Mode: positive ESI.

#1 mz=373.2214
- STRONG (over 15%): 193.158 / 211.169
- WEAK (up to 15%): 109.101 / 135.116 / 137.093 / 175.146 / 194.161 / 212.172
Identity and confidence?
[M+H]+ of C19H32O7; a weak lead is CC1=C(CCC(C)OC2OC(CO)C(O)C(O)C2O)C(C)(C)CC(=O)C1 or something close to it. Confidence 0.55. tR 186 s.
Annotated peaks: 211.169: C13H23O2+; 193.158: C13H21O+; 135.116: C10H15+; 109.101: C8H13+
Candidates for C19H32O7 [M+H]+, with the chance of each: CC1=C(CCC(C)OC2OC(CO)C(O)C(O)C2O)C(C)(C)CC(=O)C1 0.55; other 0.45

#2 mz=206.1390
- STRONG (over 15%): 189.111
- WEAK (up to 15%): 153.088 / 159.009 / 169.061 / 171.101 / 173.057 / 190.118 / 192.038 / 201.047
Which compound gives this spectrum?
[M+NH4]+ of C9H16O4, probably Azelaic acid, O=C(O)CCCCCCCC(=O)O. A better scan would help confirm this. Confidence 0.79. tR 186 s.
Annotated peaks: 189.111: C9H17O4+ (NH3 lost); 171.101: C9H15O3+ (H2O + NH3 lost)
Candidates for C9H16O4 [M+NH4]+, with the chance of each: Azelaic acid, O=C(O)CCCCCCCC(=O)O 0.79; other 0.21

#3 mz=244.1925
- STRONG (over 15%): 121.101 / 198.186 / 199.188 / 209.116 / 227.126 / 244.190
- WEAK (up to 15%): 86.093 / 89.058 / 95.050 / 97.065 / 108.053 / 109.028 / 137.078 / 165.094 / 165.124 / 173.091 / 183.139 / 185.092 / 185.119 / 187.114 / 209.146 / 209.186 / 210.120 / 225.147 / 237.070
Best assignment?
Ion formula probably C13H26NO3+. A better scan would help confirm this. Confidence 0.80. tR 189 s.
Annotated peaks: 244.190: precursor; 198.186: C12H24NO+ (CH2O2 lost); 183.139: C11H19O2+ (C2H7NO lost); 121.101: C9H13+; 109.028: C6H5O2+; 97.065: C6H9O+; 95.050: C6H7O+

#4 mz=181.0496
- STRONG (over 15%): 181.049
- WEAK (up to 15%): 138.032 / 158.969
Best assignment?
Likely formula C9H8O4 ([M+H]+, ion C9H9O4+). A better scan would help confirm this. Confidence 0.86. tR 190 s.
Candidates for C9H8O4 [M+H]+, with the chance of each: COc1cc(C=O)cc2c1OCO2 0.35; 2-methoxy-1,3-benzodioxole-5-carbaldehyde, COC1Oc2ccc(C=O)cc2O1 0.07; 4-methoxy-1-benzofuran-2,3-diol, COc1cccc2oc(O)c(O)c12 0.04; other 0.54

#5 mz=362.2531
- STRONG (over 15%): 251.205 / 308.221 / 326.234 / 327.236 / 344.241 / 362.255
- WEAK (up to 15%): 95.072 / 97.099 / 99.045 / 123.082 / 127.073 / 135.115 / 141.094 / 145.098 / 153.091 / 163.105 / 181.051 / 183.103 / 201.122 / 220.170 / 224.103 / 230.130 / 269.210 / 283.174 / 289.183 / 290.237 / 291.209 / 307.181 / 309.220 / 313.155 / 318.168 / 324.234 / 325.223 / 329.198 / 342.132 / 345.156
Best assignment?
Likely formula C18H35NO6 ([M+H]+, ion C18H36NO6+). Confidence 0.76. tR 190 s.
Annotated peaks: 362.255: precursor; 344.241: C18H34NO5+ (H2O lost); 326.234: C18H32NO4+ (2 H2O lost); 308.221: C18H30NO3+ (3 H2O lost); 269.210: C16H29O3+ (C2H7NO3 lost); 181.051: C9H9O4+; 153.091: C9H13O2+; 99.045: C5H7O2+

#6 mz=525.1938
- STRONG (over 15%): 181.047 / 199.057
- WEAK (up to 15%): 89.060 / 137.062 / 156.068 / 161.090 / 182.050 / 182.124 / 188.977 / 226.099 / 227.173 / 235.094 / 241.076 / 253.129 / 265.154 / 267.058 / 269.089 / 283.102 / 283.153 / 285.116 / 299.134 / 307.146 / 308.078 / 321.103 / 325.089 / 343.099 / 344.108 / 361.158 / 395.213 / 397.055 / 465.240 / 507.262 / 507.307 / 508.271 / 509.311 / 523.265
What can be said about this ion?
Ion formula probably C25H33O12+. A better scan would help confirm this. Some main peaks are unassigned, so the spectrum may be mixed. tR 190 s.

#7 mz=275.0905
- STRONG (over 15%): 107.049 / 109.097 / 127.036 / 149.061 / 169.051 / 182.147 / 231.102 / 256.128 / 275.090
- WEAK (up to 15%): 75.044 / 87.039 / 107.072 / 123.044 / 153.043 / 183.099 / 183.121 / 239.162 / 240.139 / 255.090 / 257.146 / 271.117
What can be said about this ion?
[M+H]+ of C15H14O5; a weak lead is phloretin, O=C(CCc1ccc(O)cc1)c1c(O)cc(O)cc1O or something close to it. tR 192 s.

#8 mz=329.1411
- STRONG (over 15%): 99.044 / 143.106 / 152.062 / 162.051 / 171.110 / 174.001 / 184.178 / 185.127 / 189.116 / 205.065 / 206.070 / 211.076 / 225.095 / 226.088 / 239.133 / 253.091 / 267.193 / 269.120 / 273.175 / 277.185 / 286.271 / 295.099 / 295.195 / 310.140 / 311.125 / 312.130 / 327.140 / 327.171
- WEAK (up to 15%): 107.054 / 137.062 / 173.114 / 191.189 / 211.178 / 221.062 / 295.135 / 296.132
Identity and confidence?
Neutral losses: C2H4O2 to 269.120. No formula scored well. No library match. tR 192 s.

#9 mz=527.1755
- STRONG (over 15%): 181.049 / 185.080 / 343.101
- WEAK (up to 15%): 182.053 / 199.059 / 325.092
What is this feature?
[M+H]+ of C24H30O13; a weak lead is COc1cc(C(=O)OCC2OC(Oc3cc(OC)c(OC)c(OC)c3)C(O)C(O)C2O)cc(OC)c1O or something close to it. Class: Tannins. Confidence 0.53. tR 193 s.
Annotated peaks: 343.101: C15H19O9+; 325.092: C15H17O8+; 199.059: C9H11O5+; 185.080: C9H13O4+; 181.049: C9H9O4+
Candidates for C24H30O13 [M+H]+, with the chance of each: COc1cc(C(=O)OCC2OC(Oc3cc(OC)c(OC)c(OC)c3)C(O)C(O)C2O)cc(OC)c1O 0.12; COc1cc(OC)c(OC2OC(COC(=O)c3cc(OC)c(O)c(OC)c3)C(O)C(O)C2O)c(OC)c1 (in silico) 0.04; other 0.84

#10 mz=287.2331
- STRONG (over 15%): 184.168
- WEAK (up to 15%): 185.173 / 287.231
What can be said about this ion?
Likely formula C15H30N2O3 ([M+H]+, ion C15H31N2O3+). A better scan would help confirm this. Confidence 0.75. tR 193 s.
Annotated peaks: 287.231: precursor; 184.168: C11H22NO+

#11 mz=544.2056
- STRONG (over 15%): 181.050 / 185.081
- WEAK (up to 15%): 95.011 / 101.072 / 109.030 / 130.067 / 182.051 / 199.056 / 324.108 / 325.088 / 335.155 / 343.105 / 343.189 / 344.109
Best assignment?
Likely formula C24H30O13 ([M+NH4]+, ion C24H34NO13+). A better scan would help confirm this. Confidence 0.73. tR 193 s.
Annotated peaks: 343.189: C21H27O4+; 324.108: C15H18NO7+; 185.081: C9H13O4+; 181.050: C9H9O4+
Candidates for C24H30O13 [M+NH4]+, with the chance of each: COc1cc(C(=O)OCC2OC(Oc3cc(OC)c(OC)c(OC)c3)C(O)C(O)C2O)cc(OC)c1O 0.15; other 0.85

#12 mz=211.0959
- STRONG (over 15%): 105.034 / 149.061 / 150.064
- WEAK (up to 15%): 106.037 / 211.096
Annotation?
[M+H]+ of C11H14O4, probably 2-(2-Hydroxyethoxy)ethyl benzoate, O=C(OCCOCCO)c1ccccc1. Class: Benzene and substituted derivatives. Confidence 0.76. tR 195 s.
Annotated peaks: 211.096: precursor; 149.061: C9H9O2+ (piece *CCOC(=O)c1ccccc1); 105.034: C7H5O+ benzoyl
Candidates for C11H14O4 [M+H]+, with the chance of each: 2-(2-Hydroxyethoxy)ethyl benzoate, O=C(OCCOCCO)c1ccccc1 0.76; other 0.24

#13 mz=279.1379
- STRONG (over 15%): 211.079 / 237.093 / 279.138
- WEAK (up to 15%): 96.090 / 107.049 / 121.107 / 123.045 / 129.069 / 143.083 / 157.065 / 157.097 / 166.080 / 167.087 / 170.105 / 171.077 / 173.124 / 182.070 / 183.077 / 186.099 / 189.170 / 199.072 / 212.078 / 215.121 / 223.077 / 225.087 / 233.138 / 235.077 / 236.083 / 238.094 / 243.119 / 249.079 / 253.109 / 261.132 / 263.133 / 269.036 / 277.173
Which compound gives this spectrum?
Ion formula probably C19H19O2+. tR 198 s.

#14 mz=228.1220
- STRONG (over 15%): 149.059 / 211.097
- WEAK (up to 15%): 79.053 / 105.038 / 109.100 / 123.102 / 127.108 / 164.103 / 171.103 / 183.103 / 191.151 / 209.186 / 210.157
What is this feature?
[M+NH4]+ of C11H14O4, probably 2-(2-Hydroxyethoxy)ethyl benzoate, O=C(OCCOCCO)c1ccccc1. Confidence 0.72. tR 198 s.
Annotated peaks: 211.097: C11H15O4+ (NH3 lost); 149.059: C9H9O2+ (piece *CCOC(=O)c1ccccc1); 109.100: C8H13+
Candidates for C11H14O4 [M+NH4]+, with the chance of each: 2-(2-Hydroxyethoxy)ethyl benzoate, O=C(OCCOCCO)c1ccccc1 0.72; other 0.28

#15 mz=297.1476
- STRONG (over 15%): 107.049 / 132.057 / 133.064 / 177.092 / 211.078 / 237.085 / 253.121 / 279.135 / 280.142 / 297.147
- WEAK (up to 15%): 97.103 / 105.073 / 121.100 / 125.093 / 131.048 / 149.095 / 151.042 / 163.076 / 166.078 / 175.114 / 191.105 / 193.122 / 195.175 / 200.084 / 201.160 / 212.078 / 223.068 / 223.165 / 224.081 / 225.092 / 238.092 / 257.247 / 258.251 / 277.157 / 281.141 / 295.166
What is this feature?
Ion formula probably C19H21O3+. tR 199 s.

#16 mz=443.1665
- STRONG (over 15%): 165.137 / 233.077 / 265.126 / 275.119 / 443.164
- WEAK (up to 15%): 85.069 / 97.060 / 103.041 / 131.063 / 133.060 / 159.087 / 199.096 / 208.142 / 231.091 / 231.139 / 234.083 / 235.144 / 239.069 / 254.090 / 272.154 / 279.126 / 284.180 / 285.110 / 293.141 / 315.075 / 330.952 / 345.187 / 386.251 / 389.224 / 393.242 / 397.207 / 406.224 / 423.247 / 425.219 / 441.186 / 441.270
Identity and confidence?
Ion formula probably C22H28NaO8+. A better scan would help confirm this. tR 199 s.

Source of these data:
Organism: Homo sapiens
MS platform: maXis
Preparation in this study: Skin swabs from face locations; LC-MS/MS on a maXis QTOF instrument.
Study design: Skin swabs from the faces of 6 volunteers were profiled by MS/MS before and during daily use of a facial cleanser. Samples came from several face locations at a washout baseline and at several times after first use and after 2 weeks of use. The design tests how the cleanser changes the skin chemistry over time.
Sample: material: facial skin swab; time: day 1, 24 hours after first use; treatment: Colgate facial cleanser
Study: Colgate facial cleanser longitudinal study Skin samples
Keywords: Facial cleanser, skin, temporal
